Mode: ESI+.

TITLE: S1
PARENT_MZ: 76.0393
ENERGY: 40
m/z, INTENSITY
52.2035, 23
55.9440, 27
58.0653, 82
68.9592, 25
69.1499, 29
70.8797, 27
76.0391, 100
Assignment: Tentative composition C2H6NO2+. Some main peaks are unassigned, so the spectrum may be mixed. RT = 348 s

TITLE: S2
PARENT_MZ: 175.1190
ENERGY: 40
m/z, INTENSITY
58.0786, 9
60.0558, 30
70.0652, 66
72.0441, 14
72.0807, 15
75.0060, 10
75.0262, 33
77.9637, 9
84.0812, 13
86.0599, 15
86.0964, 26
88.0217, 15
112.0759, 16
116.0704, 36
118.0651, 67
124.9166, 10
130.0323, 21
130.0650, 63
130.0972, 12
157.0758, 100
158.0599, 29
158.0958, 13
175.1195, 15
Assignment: Ion formula C6H15N4O2+; adduct and structure open. The spectrum may be mixed. RT = 348 s

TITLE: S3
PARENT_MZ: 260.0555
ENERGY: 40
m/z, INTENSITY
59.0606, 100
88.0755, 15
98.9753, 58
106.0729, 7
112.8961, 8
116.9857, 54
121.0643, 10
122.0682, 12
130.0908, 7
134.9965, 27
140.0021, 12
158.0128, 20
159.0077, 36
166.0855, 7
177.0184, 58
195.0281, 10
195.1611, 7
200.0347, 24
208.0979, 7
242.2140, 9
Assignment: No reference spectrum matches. No confident formula. Small ions: 59.0606 C2H7N2+. The spectrum may be mixed. RT = 356 s

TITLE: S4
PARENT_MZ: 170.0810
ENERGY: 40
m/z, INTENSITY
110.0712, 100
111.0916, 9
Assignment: Tentative composition C8H12NO3+. The call may need more than this one scan. The spectrum may be mixed. RT = 358 s

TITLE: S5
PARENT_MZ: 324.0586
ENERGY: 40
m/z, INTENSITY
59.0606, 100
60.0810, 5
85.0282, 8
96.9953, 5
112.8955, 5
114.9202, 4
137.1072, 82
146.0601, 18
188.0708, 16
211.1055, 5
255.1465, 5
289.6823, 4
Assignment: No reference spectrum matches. Tentative formulas, best first: C9H15N3O8P+ (score 0.50, explains 76%). Small ions: 85.0282 C4H5O2+, 59.0606 C2H7N2+. RT = 366 s

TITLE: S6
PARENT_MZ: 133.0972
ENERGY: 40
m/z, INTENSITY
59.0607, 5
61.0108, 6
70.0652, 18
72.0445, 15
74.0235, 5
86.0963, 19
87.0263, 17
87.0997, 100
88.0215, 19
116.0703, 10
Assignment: Ion formula C5H13N2O2+; adduct and structure open. Some main peaks are unassigned, so the spectrum may be mixed. The spectrum may be mixed. RT = 366 s

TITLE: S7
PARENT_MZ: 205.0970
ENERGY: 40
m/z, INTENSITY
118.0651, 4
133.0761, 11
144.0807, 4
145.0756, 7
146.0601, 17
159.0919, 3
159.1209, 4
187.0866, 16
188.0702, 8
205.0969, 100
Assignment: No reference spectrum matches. No confident formula. Precursor loses NH3 to 188.0702, H2O to 187.0866, CH2O2 to 159.0919, C2H4O2 to 145.0756. Small ions: 159.0919 C10H11N2+, 145.0756 C9H9N2+, 144.0807 C10H10N+, 133.0761 C8H9N2+, 118.0651 C8H8N+. Often a marker: 159.0919 (tryptophan immonium); isomers are possible. RT = 368 s

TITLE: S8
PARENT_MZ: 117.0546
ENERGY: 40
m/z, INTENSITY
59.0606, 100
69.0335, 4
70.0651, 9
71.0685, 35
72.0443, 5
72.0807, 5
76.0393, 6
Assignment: Tentative composition C5H9O3+. The call may need more than this one scan. Some main peaks are unassigned, so the spectrum may be mixed. The spectrum may be mixed. RT = 368 s

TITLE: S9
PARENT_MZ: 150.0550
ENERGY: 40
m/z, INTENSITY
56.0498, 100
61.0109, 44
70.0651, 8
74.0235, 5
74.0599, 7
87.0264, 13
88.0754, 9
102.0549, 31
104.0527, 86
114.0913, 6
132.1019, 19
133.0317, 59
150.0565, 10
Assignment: Ion formula C8H8NO2+; adduct and structure open. May be an in-source fragment. The spectrum may be mixed. RT = 376 s

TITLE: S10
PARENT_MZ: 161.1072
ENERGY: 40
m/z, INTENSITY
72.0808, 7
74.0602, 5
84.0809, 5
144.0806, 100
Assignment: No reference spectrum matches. No confident formula. Precursor loses NH3 to 144.0806. Small ions: 144.0806 C10H10N+. RT = 380 s

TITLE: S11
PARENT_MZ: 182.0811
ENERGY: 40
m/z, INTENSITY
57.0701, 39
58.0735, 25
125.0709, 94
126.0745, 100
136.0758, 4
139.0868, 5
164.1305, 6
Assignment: Tentative composition C9H12NO3+. Some main peaks are unassigned, so the spectrum may be mixed. The spectrum may be mixed. RT = 384 s

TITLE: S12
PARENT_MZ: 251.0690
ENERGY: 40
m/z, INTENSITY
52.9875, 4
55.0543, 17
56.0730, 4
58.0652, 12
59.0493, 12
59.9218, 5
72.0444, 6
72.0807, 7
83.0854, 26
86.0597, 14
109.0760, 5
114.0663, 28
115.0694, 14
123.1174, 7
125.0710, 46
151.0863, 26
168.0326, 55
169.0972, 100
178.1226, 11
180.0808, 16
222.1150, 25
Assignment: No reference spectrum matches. Tentative formulas, best first: C8H15N2O5S+ (score 0.13, explains 67%). Small ions: 169.0972 C8H13N2O2+, 125.0710 C6H9N2O+, 86.0597 C4H8NO+, 83.0854 C6H11+, 55.0543 C4H7+. The spectrum may be mixed. RT = 386 s

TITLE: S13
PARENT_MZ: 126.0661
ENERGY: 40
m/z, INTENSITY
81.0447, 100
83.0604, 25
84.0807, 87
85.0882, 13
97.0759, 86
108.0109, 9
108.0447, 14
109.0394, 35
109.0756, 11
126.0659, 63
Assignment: Ion C5H8N3O+, likely [M+H]+ of C5H7N3O; structure open. The spectrum may be mixed. RT = 387 s

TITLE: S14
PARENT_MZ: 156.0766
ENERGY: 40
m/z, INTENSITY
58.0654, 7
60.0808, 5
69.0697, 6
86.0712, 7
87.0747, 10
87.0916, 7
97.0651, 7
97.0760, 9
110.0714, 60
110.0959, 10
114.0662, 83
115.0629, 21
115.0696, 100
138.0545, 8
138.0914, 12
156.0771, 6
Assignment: Ion C6H10N3O2+, likely [M+H]+ of C6H9N3O2; structure open. RT = 395 s

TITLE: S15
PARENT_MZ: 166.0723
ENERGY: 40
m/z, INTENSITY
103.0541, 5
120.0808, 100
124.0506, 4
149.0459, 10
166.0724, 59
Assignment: Tentative composition C6H8N5O+. Some main peaks are unassigned, so the spectrum may be mixed. The spectrum may be mixed. RT = 399 s

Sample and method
Organism listed for the study: Homo sapiens
Instrument: Thermo Q Exactive Plus Orbitrap
Sample metadata: chromatography: HILIC; Water''s Xbridge amide (100 x 3mm, 3.5 um); material: Brain
Study: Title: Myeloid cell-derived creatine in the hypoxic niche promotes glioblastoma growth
